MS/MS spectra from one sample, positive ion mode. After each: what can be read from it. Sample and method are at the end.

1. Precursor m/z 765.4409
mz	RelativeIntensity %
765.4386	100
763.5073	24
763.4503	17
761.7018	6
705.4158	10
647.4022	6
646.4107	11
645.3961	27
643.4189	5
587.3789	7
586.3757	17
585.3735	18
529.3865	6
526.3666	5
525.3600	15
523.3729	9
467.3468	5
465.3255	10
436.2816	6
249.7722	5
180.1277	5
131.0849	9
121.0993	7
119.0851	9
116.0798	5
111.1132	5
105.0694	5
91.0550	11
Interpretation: Tentative composition C41H65O13+. This scan alone may not settle the call. RT = 322 s

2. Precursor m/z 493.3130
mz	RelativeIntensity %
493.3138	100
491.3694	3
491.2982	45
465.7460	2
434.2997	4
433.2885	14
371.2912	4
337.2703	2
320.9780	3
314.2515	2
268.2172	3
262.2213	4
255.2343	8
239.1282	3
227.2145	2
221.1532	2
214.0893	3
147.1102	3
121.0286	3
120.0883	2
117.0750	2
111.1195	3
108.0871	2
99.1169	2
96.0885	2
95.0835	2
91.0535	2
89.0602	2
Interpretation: Fragments with one fitting formula: 99.1169 C7H15+, 91.0535 C7H7+. Formula: undetermined. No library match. RT = 315 s

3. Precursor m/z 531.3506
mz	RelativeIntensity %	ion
531.3511	100
529.8323	2
369.3081	2
335.2655	3
290.2544	3
289.2525	11	C20H33O+
277.1823	3
271.2417	8	C20H31+
270.2372	3
257.2264	3	C19H29+
231.2082	2
215.1797	2	C16H23+
177.1663	3
177.1097	3
173.0794	3	C6H14NaO4+
153.0932	2
146.1013	3
139.1114	2	C9H15O+
137.1303	3
133.0868	5	C6H13O3+
131.0858	5	C10H11+
127.1487	3	C9H19+
123.1181	5
121.1017	6	C9H13+
119.0857	3	C9H11+
107.0857	4	C8H11+
89.0584	3
82.0726	2
Interpretation: Tentatively CCCCCCCCCCCC(=O)OCCOCCOCCOCCOCCOCCOCCO or a related isomer (C26H52O9, [M+Na]+). This ion alone may not settle the call. RT = 275 s

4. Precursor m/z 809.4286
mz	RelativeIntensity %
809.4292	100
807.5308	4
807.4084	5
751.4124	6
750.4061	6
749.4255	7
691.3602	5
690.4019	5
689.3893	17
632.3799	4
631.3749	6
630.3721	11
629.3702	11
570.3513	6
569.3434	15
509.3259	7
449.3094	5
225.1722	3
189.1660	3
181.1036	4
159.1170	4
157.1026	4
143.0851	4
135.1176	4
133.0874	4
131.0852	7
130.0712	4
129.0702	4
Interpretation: Fragments with one fitting formula: 159.1170 C12H15+, 143.0851 C11H11+, 135.1176 C10H15+, 131.0852 C10H11+, 129.0702 C10H9+. Formula: undetermined. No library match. RT = 271 s

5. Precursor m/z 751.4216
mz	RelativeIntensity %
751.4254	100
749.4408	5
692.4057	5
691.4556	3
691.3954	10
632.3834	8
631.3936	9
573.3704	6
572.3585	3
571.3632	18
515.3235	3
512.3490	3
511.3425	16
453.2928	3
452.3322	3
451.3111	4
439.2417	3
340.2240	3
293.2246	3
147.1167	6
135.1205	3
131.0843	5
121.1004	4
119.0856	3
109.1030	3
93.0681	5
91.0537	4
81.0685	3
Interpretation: Tentative composition C40H63O13+. This scan alone may not settle the call. RT = 293 s

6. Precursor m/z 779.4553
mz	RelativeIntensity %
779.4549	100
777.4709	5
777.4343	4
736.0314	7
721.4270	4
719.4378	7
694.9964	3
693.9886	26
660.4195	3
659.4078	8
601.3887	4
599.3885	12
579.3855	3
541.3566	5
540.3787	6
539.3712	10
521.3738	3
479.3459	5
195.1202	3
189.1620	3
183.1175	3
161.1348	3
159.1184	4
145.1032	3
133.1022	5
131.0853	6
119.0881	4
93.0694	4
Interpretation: Tentative composition C40H68NaO13+. RT = 316 s

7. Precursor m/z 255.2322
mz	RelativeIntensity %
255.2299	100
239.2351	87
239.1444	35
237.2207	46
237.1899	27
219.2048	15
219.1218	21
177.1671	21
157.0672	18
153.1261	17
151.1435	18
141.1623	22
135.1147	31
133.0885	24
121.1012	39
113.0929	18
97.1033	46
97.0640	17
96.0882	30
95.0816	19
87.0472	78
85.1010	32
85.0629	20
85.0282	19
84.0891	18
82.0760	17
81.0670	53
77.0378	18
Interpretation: Composition C16H31O2+; not identified further. Some main peaks are unassigned, so the spectrum may be mixed. RT = 297 s

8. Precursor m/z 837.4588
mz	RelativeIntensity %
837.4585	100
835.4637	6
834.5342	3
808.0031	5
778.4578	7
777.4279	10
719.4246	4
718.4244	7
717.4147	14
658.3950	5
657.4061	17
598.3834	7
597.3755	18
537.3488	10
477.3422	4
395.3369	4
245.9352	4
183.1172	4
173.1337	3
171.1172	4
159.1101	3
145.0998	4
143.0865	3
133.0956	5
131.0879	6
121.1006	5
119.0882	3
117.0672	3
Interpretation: Fragments with one fitting formula: 171.1172 C13H15+, 143.0865 C11H11+, 121.1006 C9H13+. Formula: undetermined. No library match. RT = 307 s

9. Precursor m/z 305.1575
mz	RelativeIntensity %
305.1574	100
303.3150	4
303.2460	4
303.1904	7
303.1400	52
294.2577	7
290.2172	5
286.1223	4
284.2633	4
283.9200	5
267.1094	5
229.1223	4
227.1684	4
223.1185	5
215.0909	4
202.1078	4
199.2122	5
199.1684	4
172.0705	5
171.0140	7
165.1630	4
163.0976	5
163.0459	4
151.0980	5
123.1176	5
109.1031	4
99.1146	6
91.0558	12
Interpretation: Fragments with one fitting formula: 172.0705 C6H10N3O3+, 165.1630 C12H21+, 123.1176 C9H15+. Formula: undetermined. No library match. RT = 324 s

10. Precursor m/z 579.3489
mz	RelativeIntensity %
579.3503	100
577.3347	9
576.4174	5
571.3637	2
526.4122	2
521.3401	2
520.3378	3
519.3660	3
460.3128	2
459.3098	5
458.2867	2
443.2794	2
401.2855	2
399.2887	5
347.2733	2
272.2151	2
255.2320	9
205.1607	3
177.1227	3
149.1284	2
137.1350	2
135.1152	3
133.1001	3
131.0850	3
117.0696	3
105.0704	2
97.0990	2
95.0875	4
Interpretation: Fragments with one fitting formula: 131.0850 C10H11+, 117.0696 C9H9+, 105.0704 C8H9+. Formula: undetermined. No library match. RT = 300 s

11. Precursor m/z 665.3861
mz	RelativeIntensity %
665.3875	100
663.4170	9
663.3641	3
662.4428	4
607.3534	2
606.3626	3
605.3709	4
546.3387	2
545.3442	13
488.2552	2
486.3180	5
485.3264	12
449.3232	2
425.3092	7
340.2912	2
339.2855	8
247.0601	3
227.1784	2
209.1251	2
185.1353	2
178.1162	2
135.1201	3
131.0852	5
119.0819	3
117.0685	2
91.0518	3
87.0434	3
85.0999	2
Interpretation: Tentative composition C36H57O11+. This scan alone may not settle the call. RT = 304 s

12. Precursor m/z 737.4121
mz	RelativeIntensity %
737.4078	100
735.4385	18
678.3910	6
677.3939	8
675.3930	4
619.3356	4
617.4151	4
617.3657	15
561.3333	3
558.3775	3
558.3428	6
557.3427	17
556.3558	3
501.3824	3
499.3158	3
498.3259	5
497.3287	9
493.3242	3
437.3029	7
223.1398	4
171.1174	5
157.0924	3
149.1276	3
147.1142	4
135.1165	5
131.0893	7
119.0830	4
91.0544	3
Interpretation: Tentative composition C39H61O13+. RT = 294 s

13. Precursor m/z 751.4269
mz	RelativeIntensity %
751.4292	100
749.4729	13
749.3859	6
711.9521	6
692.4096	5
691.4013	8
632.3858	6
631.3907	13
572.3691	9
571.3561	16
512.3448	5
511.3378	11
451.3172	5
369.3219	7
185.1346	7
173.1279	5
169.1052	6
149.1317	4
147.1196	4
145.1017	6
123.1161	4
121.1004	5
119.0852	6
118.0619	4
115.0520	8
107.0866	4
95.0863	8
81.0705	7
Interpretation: Tentative composition C40H63O13+. This scan alone may not settle the call. RT = 318 s

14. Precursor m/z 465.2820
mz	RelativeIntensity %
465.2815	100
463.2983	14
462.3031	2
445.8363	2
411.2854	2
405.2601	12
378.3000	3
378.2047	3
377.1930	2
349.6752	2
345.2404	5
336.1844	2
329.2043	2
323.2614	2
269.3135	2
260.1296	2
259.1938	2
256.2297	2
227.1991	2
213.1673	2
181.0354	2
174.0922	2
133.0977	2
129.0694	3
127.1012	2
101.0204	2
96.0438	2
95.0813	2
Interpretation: Losses from the precursor: C2H4O2 to 405.2601. Fragments with one fitting formula: 129.0694 C10H9+. Formula: undetermined. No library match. RT = 280 s

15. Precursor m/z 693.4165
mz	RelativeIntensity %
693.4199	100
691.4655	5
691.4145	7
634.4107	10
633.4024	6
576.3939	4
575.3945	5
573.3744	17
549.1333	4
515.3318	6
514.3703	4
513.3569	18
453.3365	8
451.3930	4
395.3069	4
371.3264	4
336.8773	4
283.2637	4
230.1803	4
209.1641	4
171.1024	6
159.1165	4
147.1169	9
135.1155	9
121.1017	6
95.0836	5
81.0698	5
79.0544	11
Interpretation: Fragments with one fitting formula: 159.1165 C12H15+, 147.1169 C11H15+, 121.1017 C9H13+, 81.0698 C6H9+, 79.0544 C6H7+. Formula: undetermined. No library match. RT = 315 s

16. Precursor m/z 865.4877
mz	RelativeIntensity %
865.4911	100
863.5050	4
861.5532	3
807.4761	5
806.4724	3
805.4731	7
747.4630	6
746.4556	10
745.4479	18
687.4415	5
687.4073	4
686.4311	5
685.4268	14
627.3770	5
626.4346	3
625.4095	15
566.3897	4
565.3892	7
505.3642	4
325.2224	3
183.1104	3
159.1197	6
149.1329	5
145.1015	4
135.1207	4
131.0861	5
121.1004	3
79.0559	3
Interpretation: Losses from the precursor: C6H12O6 to 685.4268. Fragments with one fitting formula: 149.1329 C11H17+, 145.1015 C11H13+, 131.0861 C10H11+, 121.1004 C9H13+. Formula: undetermined. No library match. RT = 320 s

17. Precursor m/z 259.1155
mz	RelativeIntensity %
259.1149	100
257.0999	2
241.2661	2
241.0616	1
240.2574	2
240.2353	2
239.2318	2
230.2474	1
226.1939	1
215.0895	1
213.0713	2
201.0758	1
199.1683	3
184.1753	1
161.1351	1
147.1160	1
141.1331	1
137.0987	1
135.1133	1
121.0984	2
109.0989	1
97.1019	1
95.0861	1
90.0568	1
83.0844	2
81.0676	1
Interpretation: Losses from the precursor: C6H8O6 to 83.0844. Fragments with one fitting formula: 147.1160 C11H15+, 97.1019 C7H13+, 95.0861 C7H11+, 83.0844 C6H11+. Formula: undetermined. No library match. RT = 287 s

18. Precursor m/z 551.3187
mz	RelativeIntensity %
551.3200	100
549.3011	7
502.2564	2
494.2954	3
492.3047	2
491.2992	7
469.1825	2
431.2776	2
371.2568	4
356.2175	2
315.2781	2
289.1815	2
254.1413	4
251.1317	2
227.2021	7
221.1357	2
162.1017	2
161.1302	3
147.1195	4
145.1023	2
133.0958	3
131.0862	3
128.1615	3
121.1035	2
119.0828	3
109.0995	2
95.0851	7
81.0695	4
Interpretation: Tentative composition C28H48NaO9+. RT = 275 s

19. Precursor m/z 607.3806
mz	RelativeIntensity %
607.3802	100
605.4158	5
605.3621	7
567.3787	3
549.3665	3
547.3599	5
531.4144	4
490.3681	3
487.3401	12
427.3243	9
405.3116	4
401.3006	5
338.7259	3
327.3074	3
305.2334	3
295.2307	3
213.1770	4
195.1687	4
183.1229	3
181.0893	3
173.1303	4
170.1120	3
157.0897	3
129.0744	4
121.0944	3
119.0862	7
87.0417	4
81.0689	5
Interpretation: Losses from the precursor: C2H4O2 to 547.3599. Fragments with one fitting formula: 119.0862 C9H11+. Formula: undetermined. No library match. RT = 326 s

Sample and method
MS platform: maXis
Study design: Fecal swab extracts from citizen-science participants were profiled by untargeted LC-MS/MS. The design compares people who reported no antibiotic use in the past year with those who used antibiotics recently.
Run type: blank
Method: RP C18 LC-MS/MS positive, maXis qTOF
Project: AMG 500 antibiotics 09222016
